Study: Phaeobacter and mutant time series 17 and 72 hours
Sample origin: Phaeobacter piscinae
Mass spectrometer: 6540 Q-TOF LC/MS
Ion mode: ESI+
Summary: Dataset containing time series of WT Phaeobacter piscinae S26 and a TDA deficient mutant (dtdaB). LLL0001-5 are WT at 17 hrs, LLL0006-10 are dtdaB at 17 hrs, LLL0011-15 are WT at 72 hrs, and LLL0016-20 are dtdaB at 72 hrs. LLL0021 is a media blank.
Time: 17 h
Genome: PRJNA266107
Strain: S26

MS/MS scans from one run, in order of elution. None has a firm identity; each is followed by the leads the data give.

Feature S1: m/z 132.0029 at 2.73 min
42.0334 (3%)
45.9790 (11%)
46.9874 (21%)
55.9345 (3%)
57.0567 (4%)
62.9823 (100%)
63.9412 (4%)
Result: Reads as inorganic or metal-containing ion. (p = 0.80)

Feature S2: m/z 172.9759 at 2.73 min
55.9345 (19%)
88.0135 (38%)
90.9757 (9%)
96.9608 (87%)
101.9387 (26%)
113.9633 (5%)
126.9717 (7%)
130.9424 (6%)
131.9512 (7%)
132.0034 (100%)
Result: Reads as inorganic or metal-containing ion. (p = 0.80)

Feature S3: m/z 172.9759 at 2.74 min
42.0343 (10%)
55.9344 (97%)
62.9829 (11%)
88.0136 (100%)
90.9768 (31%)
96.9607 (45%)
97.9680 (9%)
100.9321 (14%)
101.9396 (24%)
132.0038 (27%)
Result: Reads as inorganic or metal-containing ion. (p = 0.80)

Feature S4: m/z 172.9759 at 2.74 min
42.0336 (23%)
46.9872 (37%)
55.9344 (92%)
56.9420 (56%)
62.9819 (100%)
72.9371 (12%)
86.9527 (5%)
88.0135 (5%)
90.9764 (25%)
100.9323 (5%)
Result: Reads as inorganic or metal-containing ion. (p = 0.80)

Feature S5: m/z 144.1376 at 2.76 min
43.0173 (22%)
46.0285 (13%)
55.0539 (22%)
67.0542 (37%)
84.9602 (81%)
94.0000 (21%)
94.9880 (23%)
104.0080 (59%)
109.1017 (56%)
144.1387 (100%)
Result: Ion C8H18NO+, likely [M+H]+ of C8H17NO; structure open.

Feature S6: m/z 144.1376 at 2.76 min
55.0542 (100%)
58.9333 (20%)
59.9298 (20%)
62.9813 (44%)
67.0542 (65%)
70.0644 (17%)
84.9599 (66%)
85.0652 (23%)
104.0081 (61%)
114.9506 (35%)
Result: Ion formula C8H18NO+; adduct and structure open. Some main peaks are unassigned, so the spectrum may be mixed.

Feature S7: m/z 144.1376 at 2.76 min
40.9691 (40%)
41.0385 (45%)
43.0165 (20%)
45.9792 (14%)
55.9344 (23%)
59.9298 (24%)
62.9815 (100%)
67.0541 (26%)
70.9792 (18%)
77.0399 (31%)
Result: Ion formula C8H18NO+; adduct and structure open. Some main peaks are unassigned, so the spectrum may be mixed.

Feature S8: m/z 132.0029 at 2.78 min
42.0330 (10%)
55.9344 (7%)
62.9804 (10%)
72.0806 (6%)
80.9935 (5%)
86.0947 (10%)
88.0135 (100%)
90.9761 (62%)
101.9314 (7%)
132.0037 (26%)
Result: Reads as inorganic or metal-containing ion. This scan alone may not settle the call. (p = 0.78)

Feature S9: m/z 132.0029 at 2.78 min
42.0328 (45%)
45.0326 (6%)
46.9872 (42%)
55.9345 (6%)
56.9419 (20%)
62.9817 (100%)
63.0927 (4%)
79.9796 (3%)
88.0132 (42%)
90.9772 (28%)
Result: Reads as inorganic or metal-containing ion. (p = 0.80)

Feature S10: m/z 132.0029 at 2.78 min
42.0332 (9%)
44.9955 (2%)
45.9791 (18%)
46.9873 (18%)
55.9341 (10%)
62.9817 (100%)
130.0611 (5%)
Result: Reads as inorganic or metal-containing ion. (p = 0.80)

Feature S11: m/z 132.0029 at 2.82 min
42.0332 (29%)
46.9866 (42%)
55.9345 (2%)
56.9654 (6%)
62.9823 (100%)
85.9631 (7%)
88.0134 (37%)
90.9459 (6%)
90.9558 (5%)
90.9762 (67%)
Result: Reads as inorganic or metal-containing ion. (p = 0.80)

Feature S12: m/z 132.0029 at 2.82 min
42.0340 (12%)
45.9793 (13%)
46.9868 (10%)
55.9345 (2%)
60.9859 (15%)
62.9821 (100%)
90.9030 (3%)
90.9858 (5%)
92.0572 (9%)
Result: Reads as inorganic or metal-containing ion. (p = 0.80)

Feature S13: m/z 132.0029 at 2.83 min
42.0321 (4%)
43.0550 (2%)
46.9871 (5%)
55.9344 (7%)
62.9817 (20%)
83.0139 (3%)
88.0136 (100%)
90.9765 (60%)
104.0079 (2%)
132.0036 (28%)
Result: Reads as inorganic or metal-containing ion. This scan alone may not settle the call. (p = 0.78)

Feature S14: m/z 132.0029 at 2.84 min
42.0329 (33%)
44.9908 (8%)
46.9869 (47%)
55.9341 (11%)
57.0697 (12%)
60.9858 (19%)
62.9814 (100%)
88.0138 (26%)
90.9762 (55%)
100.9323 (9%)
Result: Reads as inorganic or metal-containing ion. (p = 0.80)

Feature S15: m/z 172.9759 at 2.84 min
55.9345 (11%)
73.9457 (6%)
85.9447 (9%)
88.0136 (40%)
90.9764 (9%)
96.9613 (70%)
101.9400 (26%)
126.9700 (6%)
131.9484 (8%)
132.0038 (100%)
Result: Reads as inorganic or metal-containing ion. (p = 0.80)

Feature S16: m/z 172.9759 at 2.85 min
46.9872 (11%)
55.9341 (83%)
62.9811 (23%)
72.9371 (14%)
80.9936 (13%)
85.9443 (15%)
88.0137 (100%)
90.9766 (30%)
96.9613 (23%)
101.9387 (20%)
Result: Reads as inorganic or metal-containing ion. (p = 0.80)

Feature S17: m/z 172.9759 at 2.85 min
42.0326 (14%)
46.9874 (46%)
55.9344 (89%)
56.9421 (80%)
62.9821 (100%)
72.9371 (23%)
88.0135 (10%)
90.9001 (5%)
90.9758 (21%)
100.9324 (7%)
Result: Reads as inorganic or metal-containing ion. (p = 0.80)

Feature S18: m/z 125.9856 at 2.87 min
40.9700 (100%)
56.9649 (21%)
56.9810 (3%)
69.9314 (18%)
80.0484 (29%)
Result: Reads as inorganic or metal-containing ion. This scan alone may not settle the call. (p = 0.62)

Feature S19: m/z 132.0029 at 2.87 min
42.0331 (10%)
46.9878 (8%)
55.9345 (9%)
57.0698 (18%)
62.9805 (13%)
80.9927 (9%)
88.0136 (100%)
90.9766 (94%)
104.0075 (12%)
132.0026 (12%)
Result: Reads as inorganic or metal-containing ion. This scan alone may not settle the call. (p = 0.78)

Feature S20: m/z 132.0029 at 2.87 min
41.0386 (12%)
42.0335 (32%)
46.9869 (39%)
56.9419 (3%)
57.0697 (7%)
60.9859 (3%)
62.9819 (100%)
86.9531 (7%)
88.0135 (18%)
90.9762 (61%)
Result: Reads as inorganic or metal-containing ion. (p = 0.80)

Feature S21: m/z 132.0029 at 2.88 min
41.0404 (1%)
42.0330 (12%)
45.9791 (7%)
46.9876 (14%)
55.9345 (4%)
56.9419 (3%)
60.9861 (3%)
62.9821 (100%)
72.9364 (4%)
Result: Reads as inorganic or metal-containing ion. (p = 0.80)

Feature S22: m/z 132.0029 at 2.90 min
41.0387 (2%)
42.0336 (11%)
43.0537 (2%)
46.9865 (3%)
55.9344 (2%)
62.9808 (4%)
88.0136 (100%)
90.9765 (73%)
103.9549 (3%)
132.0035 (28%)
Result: Reads as inorganic or metal-containing ion. This scan alone may not settle the call. (p = 0.78)

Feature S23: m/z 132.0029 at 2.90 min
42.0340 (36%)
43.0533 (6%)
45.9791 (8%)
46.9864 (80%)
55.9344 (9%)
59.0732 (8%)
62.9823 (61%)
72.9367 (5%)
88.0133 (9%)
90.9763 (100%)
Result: Reads as inorganic or metal-containing ion. (p = 0.80)

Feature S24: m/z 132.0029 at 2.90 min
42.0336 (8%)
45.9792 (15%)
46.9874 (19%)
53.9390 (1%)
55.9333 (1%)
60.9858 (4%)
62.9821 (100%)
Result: Reads as inorganic or metal-containing ion. (p = 0.80)

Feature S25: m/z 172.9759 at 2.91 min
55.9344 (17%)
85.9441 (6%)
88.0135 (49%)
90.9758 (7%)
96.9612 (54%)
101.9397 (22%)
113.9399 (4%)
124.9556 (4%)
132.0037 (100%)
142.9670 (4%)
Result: Reads as inorganic or metal-containing ion. (p = 0.80)

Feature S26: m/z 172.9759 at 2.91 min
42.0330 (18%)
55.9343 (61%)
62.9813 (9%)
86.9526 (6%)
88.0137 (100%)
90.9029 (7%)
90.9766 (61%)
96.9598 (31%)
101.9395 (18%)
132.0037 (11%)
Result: Reads as inorganic or metal-containing ion. (p = 0.80)

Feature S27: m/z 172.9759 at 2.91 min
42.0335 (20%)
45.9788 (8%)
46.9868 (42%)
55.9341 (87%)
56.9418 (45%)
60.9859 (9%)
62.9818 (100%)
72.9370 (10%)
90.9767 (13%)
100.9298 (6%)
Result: Reads as inorganic or metal-containing ion. (p = 0.80)

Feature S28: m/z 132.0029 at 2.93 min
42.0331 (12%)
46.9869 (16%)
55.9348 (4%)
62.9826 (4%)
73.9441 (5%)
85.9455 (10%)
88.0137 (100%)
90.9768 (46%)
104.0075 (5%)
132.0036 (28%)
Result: Reads as inorganic or metal-containing ion. This scan alone may not settle the call. (p = 0.78)

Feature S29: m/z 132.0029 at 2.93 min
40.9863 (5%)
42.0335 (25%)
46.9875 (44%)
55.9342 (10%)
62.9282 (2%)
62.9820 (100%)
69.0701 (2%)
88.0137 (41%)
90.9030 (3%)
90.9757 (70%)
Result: Reads as inorganic or metal-containing ion. (p = 0.80)

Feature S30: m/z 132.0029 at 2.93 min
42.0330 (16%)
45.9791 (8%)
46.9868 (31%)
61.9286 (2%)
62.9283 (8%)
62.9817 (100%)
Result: Reads as inorganic or metal-containing ion. (p = 0.80)
